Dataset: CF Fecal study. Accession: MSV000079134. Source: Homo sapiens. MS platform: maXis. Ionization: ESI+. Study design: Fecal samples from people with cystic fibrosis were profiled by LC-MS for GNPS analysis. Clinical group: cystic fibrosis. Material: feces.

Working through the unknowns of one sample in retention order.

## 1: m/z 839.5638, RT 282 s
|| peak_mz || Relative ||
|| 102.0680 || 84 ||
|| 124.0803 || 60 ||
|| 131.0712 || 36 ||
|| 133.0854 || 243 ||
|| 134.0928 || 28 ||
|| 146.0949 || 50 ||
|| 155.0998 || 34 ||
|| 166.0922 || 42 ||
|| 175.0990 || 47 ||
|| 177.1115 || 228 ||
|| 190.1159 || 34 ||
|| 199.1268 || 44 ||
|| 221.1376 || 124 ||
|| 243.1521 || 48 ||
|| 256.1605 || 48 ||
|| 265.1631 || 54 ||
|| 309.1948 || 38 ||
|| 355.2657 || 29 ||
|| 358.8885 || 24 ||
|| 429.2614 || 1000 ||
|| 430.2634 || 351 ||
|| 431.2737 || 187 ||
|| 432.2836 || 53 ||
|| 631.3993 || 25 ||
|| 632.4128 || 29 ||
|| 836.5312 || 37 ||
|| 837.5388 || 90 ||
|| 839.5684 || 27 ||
Tentative composition C48H80NaO10+. A better scan would help confirm this.
Annotated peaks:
  265.1631 = C12H25O6+
  839.5684 = C48H80NaO10+ (precursor)

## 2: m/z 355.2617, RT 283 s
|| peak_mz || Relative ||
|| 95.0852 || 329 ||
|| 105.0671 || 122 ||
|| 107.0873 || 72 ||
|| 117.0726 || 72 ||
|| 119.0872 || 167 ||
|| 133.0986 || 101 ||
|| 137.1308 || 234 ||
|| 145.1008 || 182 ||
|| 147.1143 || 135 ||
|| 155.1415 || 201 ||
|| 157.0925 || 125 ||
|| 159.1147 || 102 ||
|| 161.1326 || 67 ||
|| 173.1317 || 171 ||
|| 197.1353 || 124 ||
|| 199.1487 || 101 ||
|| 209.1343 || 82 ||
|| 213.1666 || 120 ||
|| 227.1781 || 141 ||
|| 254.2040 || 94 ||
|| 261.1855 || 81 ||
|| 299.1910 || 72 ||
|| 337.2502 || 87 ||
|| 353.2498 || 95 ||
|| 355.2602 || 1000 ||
Tentative composition C24H35O2+.

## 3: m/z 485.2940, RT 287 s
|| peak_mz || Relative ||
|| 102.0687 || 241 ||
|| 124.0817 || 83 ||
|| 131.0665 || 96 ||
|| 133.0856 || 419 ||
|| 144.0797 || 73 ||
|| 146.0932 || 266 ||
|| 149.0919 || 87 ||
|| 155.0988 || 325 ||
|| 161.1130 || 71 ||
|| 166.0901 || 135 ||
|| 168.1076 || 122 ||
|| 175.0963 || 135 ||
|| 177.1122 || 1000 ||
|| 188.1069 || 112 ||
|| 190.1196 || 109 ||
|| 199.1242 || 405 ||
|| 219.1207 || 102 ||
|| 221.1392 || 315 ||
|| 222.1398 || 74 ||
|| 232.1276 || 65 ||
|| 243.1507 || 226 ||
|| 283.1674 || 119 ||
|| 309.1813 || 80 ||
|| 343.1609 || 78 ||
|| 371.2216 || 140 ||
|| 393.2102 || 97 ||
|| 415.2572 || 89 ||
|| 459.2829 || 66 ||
Tentative composition C22H45O11+. Another ion of the same compound would help confirm this.
Annotated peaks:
  133.0856 = C6H13O3+
  175.0963 = C8H15O4+
  177.1122 = C8H17O4+
  221.1392 = C10H21O5+
  343.1609 = C13H27O10+
  459.2829 = C20H43O11+

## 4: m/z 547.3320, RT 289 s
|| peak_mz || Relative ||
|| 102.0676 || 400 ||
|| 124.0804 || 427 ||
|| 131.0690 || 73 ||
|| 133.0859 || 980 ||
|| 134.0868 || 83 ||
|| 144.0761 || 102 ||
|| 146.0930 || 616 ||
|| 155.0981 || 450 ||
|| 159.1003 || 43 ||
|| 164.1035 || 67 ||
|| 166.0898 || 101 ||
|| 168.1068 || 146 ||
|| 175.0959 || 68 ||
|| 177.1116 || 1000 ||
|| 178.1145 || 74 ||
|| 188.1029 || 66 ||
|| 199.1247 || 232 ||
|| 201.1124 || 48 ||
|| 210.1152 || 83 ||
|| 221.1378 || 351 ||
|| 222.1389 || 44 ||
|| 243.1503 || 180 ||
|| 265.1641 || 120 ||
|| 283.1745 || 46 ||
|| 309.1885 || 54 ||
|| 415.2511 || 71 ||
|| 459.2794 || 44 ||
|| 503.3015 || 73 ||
Likely dodecaethylene glycol, OCCOCCOCCOCCOCCOCCOCCOCCOCCOCCOCCOCCO (C24H50O13, [M+H]+). Likely class: Organooxygen compounds.
Annotated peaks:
  133.0859 = C6H13O3+ (piece *CCOCCOCCO)
  159.1003 = C8H15O3+
  175.0959 = C8H15O4+
  177.1116 = C8H17O4+ (piece *CCOCCOCCOCCO)
  201.1124 = C10H17O4+
  221.1378 = C10H21O5+ (piece *CCOCCOCCOCCOCCO)
  265.1641 = C12H25O6+ (piece *CCOCCOCCOCCOCCOCCO)
  283.1745 = C12H27O7+ (piece *OCCOCCOCCOCCOCCOCCO)
  309.1885 = C14H29O7+ (piece *CCOCCOCCOCCOCCOCCOCCO)
  415.2511 = C18H39O10+ (piece *OCCOCCOCCOCCOCCOCCOCCOCCOCCO)
  459.2794 = C20H43O11+ (piece *OCCOCCOCCOCCOCCOCCOCCOCCOCCOCCO)
Candidates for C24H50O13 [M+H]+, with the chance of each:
  0.81 dodecaethylene glycol, OCCOCCOCCOCCOCCOCCOCCOCCOCCOCCOCCOCCO
  0.08 OCCOCCOCCOCCOCCOCCCCOCCOCCOCCOCCOCCOO
  0.11 none of these

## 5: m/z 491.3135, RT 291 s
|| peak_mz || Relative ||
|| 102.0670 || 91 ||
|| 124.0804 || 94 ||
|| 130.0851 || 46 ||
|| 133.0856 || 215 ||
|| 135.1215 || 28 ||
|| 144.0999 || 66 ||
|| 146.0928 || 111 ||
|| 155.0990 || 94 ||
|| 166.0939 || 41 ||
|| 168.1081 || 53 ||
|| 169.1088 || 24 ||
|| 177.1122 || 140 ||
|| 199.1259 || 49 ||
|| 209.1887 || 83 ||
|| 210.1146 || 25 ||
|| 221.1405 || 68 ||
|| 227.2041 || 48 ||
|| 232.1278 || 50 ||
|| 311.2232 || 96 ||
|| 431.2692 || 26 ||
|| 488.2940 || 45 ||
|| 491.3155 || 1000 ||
Composition C30H44NaO4+; not identified further. Another ion of the same compound would help confirm this.

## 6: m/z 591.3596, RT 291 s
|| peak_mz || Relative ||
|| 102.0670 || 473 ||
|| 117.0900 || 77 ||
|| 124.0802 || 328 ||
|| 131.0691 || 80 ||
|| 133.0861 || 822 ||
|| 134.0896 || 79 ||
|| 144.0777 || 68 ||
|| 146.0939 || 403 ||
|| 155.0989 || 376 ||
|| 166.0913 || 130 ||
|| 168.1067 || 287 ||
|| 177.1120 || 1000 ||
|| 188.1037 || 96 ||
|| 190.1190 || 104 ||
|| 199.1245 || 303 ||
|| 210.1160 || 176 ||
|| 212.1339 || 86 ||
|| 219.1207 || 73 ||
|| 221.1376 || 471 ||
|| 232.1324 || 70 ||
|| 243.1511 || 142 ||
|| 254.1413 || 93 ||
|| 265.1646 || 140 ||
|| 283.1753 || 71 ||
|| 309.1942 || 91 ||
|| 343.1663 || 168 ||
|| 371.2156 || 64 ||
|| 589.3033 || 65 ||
Tentatively HO-PEG13-OH, OCCOCCOCCOCCOCCOCCOCCOCCOCCOCCOCCOCCOCCO (C26H54O14, [M+H]+). Likely class: Organooxygen compounds.
Annotated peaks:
  117.0900 = C6H13O2+
  131.0691 = C6H11O3+
  133.0861 = C6H13O3+
  177.1120 = C8H17O4+
  221.1376 = C10H21O5+
  265.1646 = C12H25O6+
  283.1753 = C12H27O7+
Candidates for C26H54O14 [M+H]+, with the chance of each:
  0.58 HO-PEG13-OH, OCCOCCOCCOCCOCCOCCOCCOCCOCCOCCOCCOCCOCCO
  0.42 none of these

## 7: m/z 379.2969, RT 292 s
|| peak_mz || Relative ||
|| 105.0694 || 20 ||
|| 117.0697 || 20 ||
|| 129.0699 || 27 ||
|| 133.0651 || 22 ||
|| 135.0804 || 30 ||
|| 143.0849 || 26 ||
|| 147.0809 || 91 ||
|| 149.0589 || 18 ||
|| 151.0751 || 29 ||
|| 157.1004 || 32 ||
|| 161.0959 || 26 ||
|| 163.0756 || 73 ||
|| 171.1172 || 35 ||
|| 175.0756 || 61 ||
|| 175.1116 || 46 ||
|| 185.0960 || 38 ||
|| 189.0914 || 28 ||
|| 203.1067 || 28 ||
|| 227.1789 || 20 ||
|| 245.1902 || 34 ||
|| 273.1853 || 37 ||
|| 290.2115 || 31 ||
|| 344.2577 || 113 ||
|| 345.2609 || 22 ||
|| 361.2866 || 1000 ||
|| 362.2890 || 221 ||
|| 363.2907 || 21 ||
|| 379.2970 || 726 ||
Likely formula C22H38N2O3 ([M+H]+, ion C22H39N2O3+).
Annotated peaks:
  147.0809 = C10H11O+
  163.0756 = C10H11O2+
  175.0756 = C11H11O2+
  175.1116 = C12H15O+
  344.2577 = C22H34NO2+
  361.2866 = C22H37N2O2+
  379.2970 = C22H39N2O3+ (precursor)

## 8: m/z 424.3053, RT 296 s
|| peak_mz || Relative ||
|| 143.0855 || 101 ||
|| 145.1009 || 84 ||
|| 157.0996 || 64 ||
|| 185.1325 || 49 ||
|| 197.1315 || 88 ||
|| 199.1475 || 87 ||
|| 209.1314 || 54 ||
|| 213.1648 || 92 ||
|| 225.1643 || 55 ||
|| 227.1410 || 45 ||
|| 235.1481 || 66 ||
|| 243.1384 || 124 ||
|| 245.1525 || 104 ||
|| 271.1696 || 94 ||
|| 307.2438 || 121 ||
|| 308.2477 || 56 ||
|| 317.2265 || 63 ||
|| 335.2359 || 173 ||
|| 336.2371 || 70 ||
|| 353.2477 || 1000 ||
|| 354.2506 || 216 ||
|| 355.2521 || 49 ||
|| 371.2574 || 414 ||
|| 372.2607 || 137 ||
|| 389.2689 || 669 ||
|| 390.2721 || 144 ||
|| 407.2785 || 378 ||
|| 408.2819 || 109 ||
Likely 3-alpha-7-beta-12-keto, CC(CCC(=O)O)C1CCC2C3C(O)CC4CC(O)CCC4(C)C3CC(=O)C12C (C24H38O5, [M+NH4]+). Likely class: Steroids and steroid derivatives.
Annotated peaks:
  143.0855 = C11H11+
  145.1009 = C11H13+
  185.1325 = C14H17+
  197.1315 = C15H17+
  199.1475 = C15H19+
  209.1314 = C16H17+
  213.1648 = C16H21+
  225.1643 = C17H21+
  307.2438 = C23H31+
  335.2359 = C24H31O+
  353.2477 = C24H33O2+
  371.2574 = C24H35O3+
  389.2689 = C24H37O4+
  407.2785 = C24H39O5+
Candidates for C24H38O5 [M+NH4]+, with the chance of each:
  0.79 3-alpha-7-beta-12-keto, CC(CCC(=O)O)C1CCC2C3C(O)CC4CC(O)CCC4(C)C3CC(=O)C12C
  0.21 none of these

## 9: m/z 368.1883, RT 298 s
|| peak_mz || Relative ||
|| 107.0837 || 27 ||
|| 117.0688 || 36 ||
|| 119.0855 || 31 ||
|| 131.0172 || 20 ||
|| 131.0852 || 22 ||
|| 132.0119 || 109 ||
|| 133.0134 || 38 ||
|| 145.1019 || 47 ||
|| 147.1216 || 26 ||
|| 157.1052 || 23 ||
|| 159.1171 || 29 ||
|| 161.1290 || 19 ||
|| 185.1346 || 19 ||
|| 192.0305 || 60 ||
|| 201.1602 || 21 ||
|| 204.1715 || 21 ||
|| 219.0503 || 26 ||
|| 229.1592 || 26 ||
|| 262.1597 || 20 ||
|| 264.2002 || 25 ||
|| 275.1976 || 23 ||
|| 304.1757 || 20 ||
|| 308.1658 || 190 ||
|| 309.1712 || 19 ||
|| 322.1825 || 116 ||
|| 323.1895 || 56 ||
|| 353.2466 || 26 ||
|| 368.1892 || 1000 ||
Likely formula C19H29NO4S ([M+H]+, ion C19H30NO4S+).
Annotated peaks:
  117.0688 = C9H9+
  119.0855 = C9H11+
  131.0172 = C5H7O2S+
  131.0852 = C10H11+
  132.0119 = C4H6NO2S+
  145.1019 = C11H13+
  157.1052 = C9H17S+
  159.1171 = C12H15+
  185.1346 = C11H21S+
  192.0305 = C9H6NO4+
  229.1592 = C16H21O+
  262.1597 = C19H20N+
  308.1658 = C17H26NO2S+
  322.1825 = C18H28NO2S+
  323.1895 = C18H29NO2S+•
  368.1892 = C19H30NO4S+ (precursor)

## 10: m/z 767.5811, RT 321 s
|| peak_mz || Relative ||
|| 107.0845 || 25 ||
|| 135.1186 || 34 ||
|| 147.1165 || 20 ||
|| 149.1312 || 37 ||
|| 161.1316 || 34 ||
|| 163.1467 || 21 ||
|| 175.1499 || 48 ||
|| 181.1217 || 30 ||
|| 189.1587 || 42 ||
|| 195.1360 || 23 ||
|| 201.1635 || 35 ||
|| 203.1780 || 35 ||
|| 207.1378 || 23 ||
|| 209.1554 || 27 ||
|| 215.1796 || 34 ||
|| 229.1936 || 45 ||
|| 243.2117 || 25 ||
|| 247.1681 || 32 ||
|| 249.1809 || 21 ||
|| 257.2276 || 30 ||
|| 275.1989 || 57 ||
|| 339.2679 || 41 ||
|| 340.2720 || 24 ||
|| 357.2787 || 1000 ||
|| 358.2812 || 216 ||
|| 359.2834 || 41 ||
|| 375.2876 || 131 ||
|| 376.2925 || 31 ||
[M+H]+ of C48H78O7; a weak lead is CC(CCC(=O)OC1CCC2(C)C(CCC3C2CC(O)C2(C)C(C(C)CCC(=O)O)CCC32)C1)C1CCC2C3CCC4CC(O)CCC4(C)C3CC(O)C12C or something close to it. Likely class: Steroids and steroid derivatives.
Annotated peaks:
  229.1936 = C17H25+
  275.1989 = C18H27O2+
  339.2679 = C24H35O+
  357.2787 = C24H37O2+
  375.2876 = C24H39O3+
Candidates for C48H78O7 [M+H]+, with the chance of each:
  0.12 CC(CCC(=O)OC1CCC2(C)C(C1)CC(O)C1C2CCC2(C)C(C(C)CCC(=O)O)CCC12)C1CCC2C3C(O)CC4CC(O)CCC4(C)C3CCC12C
  0.08 CC(CCC(=O)OC1CCC2(C)C(CCC3C2CC(O)C2(C)C(C(C)CCC(=O)O)CCC32)C1)C1CCC2C3CCC4CC(O)CCC4(C)C3CC(O)C12C
  0.03 CC(CCC(=O)O)C1CCC2C3C(O)CC4CC(OC(=O)CCC(C)C5CCC6C7CCC8CC(O)CCC8(C)C7CC(O)C56C)CCC4(C)C3CCC12C
  0.03 CC(CCC(=O)OC1CCC2(C)C(C1)CC(O)C1C2CCC2(C)C(C(C)CCC(=O)O)CCC12)C1CCC2C3CC(O)C4CC(O)CCC4(C)C3CCC12C
  0.03 CC(CCC(=O)OC1CC2CC(O)CCC2(C)C2CCC3(C)C(C(C)CCC(=O)O)CCC3C12)C1CCC2C3C(O)CC4CC(O)CCC4(C)C3CCC12C
  0.71 none of these

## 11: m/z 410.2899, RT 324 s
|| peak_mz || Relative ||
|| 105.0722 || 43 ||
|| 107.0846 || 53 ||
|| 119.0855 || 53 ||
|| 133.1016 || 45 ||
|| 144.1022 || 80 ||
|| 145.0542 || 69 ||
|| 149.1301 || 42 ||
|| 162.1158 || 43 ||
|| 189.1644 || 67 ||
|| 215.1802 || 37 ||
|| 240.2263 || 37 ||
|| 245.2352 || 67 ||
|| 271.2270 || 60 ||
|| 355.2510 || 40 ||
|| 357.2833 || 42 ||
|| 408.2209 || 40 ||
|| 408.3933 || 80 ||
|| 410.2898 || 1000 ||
Tentative composition C23H40NO5+.
Annotated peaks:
  107.0846 = C8H11+
  119.0855 = C9H11+
  133.1016 = C10H13+
  144.1022 = C7H14NO2+
  189.1644 = C14H21+
  215.1802 = C16H23+
  271.2270 = C16H31O3+
  355.2510 = C23H33NO2+•
  410.2898 = C23H40NO5+ (precursor)

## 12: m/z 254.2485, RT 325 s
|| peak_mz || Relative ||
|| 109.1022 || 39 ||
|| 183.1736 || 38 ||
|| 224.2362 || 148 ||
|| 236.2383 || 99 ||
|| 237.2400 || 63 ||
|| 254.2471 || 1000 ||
Composition C16H32NO+; not identified further.
Annotated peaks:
  109.1022 = C8H13+
  183.1736 = C12H23O+
  224.2362 = C15H30N+
  236.2383 = C16H30N+
  254.2471 = C16H32NO+ (precursor)

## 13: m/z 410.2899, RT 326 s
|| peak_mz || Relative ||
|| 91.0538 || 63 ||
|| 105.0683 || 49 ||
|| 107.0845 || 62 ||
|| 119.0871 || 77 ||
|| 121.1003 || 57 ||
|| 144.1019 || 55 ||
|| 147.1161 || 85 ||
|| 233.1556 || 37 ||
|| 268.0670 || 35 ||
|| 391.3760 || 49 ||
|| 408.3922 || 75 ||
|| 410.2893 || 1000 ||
Tentative composition C23H40NO5+. A better scan would help confirm this.

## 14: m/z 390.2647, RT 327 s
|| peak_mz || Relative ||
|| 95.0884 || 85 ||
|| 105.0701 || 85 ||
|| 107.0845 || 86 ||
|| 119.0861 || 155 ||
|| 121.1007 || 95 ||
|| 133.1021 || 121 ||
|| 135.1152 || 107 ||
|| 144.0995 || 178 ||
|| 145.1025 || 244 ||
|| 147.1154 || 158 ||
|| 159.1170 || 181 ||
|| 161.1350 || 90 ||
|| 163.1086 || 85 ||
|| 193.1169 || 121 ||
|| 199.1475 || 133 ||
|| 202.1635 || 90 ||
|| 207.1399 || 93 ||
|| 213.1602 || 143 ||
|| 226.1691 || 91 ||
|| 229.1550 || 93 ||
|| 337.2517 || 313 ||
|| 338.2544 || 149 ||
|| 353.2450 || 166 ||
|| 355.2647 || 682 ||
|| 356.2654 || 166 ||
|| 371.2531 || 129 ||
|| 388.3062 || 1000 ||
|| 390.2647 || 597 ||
Tentative composition C23H36NO4+. A better scan would help confirm this. Some main peaks are unassigned, so the spectrum may be mixed.

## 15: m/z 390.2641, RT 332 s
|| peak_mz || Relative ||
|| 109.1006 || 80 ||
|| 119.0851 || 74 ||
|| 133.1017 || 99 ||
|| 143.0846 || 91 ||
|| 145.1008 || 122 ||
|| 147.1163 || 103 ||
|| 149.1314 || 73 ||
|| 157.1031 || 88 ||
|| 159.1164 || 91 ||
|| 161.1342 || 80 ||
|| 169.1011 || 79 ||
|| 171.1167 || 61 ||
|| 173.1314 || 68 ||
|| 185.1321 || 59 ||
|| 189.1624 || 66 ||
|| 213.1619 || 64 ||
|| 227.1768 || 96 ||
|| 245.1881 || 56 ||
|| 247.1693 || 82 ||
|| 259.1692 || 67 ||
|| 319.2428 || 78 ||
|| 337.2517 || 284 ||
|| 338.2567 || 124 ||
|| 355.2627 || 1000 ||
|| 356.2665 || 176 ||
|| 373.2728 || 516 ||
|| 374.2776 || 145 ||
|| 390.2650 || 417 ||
Tentative composition C23H36NO4+. A better scan would help confirm this. Some main peaks are unassigned, so the spectrum may be mixed.
